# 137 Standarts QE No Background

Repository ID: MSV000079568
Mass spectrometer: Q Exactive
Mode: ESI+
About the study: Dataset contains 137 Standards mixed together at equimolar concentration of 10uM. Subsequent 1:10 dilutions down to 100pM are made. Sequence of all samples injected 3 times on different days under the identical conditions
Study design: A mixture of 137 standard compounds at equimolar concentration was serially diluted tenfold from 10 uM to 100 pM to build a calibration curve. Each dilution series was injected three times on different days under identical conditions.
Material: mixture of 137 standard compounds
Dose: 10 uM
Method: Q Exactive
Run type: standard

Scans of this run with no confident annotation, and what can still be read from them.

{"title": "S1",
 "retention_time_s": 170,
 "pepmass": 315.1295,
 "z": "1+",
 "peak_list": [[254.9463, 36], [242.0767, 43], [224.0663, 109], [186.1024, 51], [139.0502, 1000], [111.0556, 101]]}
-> Fragments with one fitting formula: 139.0502 C6H7N2O2+, 111.0556 C5H7N2O+.

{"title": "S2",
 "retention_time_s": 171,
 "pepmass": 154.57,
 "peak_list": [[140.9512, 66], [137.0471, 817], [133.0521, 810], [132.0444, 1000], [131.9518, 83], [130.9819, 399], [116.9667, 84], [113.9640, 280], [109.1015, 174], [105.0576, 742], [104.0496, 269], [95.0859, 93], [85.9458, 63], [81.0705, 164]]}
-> Not annotated.

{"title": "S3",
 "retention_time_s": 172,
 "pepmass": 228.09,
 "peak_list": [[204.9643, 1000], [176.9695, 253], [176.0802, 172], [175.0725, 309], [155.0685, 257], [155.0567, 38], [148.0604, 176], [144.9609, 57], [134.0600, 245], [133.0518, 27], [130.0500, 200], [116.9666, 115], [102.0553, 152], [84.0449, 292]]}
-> Fragments with one fitting formula: 84.0449 C4H6NO+.

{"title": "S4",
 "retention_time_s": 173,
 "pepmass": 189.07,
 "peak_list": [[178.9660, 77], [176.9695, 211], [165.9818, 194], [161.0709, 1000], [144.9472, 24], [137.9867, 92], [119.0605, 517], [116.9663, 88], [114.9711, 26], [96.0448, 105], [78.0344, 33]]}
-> Fragments with one fitting formula: 96.0448 C5H6NO+.

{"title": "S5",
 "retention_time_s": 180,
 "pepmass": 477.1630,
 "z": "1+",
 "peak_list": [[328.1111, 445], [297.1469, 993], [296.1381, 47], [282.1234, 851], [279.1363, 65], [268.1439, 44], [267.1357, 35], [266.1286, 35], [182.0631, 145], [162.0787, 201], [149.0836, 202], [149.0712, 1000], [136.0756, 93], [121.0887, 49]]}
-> Fragments with one fitting formula: 136.0756 C8H10NO+.

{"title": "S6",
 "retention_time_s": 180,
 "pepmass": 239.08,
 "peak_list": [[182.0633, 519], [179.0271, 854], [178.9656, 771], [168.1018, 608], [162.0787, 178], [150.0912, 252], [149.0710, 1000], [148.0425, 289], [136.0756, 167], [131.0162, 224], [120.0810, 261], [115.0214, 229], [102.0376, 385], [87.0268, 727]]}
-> Fragments with one fitting formula: 120.0810 C8H10N+.

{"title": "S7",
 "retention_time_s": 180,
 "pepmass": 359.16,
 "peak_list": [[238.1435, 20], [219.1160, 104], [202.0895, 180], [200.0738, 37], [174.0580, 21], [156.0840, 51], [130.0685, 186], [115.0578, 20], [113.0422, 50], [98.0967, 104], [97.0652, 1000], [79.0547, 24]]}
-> Fragments with one fitting formula: 98.0967 C6H12N+, 97.0652 C6H9O+.

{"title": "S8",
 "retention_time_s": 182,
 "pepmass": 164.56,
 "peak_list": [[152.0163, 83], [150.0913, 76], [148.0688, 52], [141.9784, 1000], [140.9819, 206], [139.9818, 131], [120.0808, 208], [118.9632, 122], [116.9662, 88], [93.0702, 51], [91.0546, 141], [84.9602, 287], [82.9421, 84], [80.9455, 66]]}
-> Likely inorganic or metal-containing ion.

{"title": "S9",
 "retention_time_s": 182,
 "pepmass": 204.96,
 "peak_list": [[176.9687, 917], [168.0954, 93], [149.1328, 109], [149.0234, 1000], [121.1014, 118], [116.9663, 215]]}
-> Not annotated.

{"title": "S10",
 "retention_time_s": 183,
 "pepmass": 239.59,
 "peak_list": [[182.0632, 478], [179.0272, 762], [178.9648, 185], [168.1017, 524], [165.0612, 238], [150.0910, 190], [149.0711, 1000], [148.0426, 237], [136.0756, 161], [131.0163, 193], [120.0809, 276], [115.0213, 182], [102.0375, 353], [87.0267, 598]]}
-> Unknown.

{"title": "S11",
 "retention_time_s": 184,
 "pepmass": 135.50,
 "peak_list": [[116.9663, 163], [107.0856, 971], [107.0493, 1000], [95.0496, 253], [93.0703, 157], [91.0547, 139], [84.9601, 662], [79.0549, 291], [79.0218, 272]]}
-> No annotation.

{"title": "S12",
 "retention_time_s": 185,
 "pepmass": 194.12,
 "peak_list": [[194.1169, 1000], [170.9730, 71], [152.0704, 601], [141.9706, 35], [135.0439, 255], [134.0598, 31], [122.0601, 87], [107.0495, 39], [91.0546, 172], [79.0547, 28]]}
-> Unassigned.

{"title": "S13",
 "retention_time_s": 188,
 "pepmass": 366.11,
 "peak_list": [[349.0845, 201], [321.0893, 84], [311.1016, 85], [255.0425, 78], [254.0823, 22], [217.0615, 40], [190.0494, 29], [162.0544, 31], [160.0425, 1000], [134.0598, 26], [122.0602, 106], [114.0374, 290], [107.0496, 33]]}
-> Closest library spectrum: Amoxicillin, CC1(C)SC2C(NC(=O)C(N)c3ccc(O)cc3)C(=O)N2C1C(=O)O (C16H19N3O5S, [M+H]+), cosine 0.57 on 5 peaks; too weak to name it. Fragments with one fitting formula: 122.0602 C7H8NO+.

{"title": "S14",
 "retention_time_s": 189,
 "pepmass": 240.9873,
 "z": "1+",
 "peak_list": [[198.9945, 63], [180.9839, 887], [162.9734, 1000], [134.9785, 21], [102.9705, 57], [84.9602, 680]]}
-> Likely inorganic or metal-containing ion.

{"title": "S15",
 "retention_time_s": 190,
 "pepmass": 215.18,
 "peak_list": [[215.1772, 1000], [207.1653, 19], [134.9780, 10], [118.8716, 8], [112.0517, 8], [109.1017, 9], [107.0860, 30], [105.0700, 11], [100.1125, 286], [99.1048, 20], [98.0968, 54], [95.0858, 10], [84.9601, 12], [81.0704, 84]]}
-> Fragments with one fitting formula: 107.0860 C8H11+, 81.0704 C6H9+.

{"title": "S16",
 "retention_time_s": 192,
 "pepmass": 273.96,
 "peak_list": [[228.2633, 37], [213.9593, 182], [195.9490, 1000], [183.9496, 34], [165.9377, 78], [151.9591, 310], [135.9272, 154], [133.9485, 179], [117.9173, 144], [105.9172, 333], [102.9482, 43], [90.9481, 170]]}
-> Likely inorganic or metal-containing ion.

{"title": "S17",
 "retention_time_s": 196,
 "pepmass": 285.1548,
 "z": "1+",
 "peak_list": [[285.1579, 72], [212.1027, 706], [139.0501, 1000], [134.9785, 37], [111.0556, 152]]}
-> Fragments with one fitting formula: 139.0501 C6H7N2O2+, 111.0556 C5H7N2O+.

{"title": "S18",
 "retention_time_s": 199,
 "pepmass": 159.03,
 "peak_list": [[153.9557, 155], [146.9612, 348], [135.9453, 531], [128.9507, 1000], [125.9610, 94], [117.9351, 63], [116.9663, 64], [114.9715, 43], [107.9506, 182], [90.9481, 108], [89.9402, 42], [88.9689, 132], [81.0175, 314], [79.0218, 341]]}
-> Likely inorganic or metal-containing ion.

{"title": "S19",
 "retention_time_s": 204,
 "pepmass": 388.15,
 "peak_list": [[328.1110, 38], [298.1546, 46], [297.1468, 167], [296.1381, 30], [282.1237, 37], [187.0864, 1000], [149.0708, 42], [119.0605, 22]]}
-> No confident match or formula.

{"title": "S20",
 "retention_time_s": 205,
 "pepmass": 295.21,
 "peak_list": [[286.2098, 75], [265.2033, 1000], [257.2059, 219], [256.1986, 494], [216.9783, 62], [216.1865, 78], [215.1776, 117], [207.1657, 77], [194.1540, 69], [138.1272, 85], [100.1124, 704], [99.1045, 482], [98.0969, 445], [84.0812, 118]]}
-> Fragments with one fitting formula: 138.1272 C9H16N+, 100.1124 C6H14N+, 98.0969 C6H12N+, 84.0812 C5H10N+.

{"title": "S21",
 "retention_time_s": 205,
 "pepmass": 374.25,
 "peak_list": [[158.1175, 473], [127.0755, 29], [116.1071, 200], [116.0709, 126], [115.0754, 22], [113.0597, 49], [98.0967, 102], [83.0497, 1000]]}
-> Fragments with one fitting formula: 116.1071 C6H14NO+, 116.0709 C5H10NO2+, 98.0967 C6H12N+, 83.0497 C5H7O+.

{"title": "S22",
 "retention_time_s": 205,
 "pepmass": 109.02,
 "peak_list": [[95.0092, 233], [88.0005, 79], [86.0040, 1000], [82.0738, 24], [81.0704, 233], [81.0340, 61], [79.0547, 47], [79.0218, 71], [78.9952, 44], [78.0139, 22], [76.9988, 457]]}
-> Unassigned.

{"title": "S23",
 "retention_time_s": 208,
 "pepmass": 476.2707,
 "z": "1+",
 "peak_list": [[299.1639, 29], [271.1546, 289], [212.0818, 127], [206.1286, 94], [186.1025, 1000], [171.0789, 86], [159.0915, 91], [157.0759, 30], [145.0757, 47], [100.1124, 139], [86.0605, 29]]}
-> Fragments with one fitting formula: 159.0915 C10H11N2+, 100.1124 C6H14N+.

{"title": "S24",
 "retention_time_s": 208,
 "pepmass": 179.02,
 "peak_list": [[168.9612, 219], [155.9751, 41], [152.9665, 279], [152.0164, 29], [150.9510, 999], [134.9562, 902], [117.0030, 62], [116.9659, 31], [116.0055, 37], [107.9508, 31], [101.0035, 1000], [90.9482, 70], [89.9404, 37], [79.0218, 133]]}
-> Likely inorganic or metal-containing ion.

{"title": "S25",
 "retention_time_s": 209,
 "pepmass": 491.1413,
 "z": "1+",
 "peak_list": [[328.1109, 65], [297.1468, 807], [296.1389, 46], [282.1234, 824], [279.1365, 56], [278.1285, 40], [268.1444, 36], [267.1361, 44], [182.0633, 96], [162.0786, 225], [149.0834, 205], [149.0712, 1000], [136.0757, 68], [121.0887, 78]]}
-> Fragments with one fitting formula: 136.0757 C8H10NO+.

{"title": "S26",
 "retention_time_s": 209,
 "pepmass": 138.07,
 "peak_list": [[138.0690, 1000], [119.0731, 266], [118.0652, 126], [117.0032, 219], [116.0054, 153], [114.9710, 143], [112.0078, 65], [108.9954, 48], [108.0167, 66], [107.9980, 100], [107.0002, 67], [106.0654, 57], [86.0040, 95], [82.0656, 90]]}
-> Fragments with one fitting formula: 118.0652 C8H8N+.

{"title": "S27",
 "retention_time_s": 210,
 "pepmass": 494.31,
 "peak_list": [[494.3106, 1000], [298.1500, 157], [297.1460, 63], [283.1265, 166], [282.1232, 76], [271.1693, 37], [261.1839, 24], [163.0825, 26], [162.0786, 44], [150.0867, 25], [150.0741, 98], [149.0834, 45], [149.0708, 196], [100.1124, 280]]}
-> Fragments with one fitting formula: 100.1124 C6H14N+.

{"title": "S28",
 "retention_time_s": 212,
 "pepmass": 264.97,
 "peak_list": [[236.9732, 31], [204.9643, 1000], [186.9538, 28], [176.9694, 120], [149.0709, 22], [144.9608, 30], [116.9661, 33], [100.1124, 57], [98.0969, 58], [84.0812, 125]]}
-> Likely inorganic or metal-containing ion.

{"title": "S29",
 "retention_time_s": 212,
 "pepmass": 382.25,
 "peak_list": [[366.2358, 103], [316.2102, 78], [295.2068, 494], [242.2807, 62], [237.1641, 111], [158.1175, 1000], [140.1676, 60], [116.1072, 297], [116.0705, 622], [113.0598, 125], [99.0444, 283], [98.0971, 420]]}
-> Fragments with one fitting formula: 116.1072 C6H14NO+, 116.0705 C5H10NO2+, 113.0598 C6H9O2+, 99.0444 C5H7O2+, 98.0971 C6H12N+.
